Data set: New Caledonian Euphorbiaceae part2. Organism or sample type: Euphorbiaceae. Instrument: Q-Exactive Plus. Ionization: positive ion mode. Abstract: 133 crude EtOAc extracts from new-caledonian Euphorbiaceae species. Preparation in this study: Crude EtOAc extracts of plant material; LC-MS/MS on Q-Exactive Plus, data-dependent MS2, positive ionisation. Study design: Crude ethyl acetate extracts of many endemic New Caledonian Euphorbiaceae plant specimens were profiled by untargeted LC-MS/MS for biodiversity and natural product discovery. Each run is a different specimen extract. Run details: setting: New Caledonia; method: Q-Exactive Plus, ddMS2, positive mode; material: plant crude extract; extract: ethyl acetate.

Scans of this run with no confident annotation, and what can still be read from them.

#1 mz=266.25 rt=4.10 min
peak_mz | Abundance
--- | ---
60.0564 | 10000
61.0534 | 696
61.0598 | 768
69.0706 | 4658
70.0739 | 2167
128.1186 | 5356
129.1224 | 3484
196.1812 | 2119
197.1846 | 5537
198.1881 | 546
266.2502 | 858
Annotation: By mass alone: 69.0706 C5H9+. No formula scored well. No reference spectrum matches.

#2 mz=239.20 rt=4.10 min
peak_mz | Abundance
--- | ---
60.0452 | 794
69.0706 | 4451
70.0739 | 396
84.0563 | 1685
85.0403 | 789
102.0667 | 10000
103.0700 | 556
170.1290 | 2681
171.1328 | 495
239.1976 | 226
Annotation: By mass alone: 170.1290 C8H16N3O+, 69.0706 C5H9+. No formula scored well. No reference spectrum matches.

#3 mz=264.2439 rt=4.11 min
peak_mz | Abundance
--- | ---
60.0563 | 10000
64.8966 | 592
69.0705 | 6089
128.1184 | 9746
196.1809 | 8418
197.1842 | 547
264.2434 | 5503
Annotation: By mass alone: 128.1184 C6H14N3+, 69.0705 C5H9+. No formula scored well. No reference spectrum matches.

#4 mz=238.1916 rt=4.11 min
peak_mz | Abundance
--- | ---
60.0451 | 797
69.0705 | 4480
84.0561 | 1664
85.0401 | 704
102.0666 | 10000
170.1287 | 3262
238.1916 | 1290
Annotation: By mass alone: 170.1287 C8H16N3O+, 102.0666 C3H8N3O+, 85.0401 C3H5N2O+, 84.0561 C3H6N3+, 69.0705 C5H9+, 60.0451 C2H6NO+. No formula scored well. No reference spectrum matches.

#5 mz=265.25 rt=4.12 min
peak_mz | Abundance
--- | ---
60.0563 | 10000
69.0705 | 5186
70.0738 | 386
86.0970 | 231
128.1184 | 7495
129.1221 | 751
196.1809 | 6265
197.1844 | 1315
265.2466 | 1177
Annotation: No formula scored well. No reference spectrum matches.

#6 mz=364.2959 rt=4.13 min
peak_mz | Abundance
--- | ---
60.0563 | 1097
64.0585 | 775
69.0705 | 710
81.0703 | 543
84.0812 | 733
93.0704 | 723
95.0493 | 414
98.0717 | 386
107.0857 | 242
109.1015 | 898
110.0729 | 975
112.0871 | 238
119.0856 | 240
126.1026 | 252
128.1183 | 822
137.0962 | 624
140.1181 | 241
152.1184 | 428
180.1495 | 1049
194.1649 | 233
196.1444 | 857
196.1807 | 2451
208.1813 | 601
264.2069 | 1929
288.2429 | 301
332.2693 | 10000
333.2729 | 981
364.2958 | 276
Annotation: By mass alone: 137.0962 C9H13O+, 128.1183 C6H14N3+, 109.1015 C8H13+, 93.0704 C7H9+, 84.0812 C5H10N+, 81.0703 C6H9+, 69.0705 C5H9+. No formula scored well. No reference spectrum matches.

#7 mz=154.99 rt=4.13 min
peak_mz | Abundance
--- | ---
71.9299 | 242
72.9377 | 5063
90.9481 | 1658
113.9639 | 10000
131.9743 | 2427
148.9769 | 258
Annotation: Reads as inorganic or metal-containing ion. (p = 0.80)

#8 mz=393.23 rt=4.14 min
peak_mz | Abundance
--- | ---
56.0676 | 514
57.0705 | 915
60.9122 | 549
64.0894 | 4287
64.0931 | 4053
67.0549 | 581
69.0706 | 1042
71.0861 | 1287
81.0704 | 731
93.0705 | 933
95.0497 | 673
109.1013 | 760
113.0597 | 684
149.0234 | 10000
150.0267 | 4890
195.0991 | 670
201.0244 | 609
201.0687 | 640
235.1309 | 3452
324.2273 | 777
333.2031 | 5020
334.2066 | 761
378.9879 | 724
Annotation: By mass alone: 113.0597 C6H9O2+, 109.1013 C8H13+, 95.0497 C6H7O+, 93.0705 C7H9+, 81.0704 C6H9+, 71.0861 C5H11+, 69.0706 C5H9+, 67.0549 C5H7+, 57.0705 C4H9+. No formula scored well. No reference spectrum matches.

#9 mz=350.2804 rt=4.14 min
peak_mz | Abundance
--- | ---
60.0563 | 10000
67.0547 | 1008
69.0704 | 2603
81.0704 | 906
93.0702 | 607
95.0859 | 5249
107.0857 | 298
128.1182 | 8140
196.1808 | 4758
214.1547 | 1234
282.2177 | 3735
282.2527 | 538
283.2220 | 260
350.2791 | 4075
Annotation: By mass alone: 128.1182 C6H14N3+, 95.0859 C7H11+, 93.0702 C7H9+, 81.0704 C6H9+, 69.0704 C5H9+, 67.0547 C5H7+. No formula scored well. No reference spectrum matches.

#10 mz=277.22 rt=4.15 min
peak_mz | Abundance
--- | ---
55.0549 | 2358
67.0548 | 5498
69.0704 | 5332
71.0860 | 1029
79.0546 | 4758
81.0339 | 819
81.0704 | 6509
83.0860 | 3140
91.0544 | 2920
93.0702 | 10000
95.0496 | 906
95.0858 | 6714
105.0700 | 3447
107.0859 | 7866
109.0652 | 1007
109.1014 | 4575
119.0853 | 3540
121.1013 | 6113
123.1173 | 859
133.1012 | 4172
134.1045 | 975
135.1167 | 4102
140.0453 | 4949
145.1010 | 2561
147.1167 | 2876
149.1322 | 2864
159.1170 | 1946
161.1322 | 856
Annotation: By mass alone: 71.0860 C5H11+, 69.0704 C5H9+, 67.0548 C5H7+, 55.0549 C4H7+. No formula scored well. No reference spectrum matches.

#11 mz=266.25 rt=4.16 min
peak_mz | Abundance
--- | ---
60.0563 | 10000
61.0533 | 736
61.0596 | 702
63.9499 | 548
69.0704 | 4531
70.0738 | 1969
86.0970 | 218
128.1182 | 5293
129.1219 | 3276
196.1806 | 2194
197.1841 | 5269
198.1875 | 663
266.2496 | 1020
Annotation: Ion formula probably C16H30N3+. The selected precursor is its M+2 isotope peak. (p = 0.69)

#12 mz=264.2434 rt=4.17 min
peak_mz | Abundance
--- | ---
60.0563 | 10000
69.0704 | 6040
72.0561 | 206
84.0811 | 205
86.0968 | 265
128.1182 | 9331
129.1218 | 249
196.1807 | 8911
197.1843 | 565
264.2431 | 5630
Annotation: By mass alone: 128.1182 C6H14N3+, 69.0704 C5H9+. No formula scored well. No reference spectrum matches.

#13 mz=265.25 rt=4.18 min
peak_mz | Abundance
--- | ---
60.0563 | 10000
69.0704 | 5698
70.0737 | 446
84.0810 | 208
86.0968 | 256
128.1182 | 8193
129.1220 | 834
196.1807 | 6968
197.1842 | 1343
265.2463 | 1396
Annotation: No formula scored well. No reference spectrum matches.

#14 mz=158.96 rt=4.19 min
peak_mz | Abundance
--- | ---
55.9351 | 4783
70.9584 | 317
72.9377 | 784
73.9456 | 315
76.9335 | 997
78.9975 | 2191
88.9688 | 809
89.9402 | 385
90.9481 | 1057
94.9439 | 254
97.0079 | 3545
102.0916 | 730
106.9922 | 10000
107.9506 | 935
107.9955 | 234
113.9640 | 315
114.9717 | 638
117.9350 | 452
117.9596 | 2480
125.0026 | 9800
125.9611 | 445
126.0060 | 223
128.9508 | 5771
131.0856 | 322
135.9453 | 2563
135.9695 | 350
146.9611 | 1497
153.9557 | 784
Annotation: Reads as calcium adduct ion (CaC4H2NO2Na+). (p = 0.69)

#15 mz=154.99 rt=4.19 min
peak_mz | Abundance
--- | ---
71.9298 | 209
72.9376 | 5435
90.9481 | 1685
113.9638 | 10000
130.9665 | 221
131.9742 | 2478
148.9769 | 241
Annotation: Reads as inorganic or metal-containing ion. (p = 0.80)
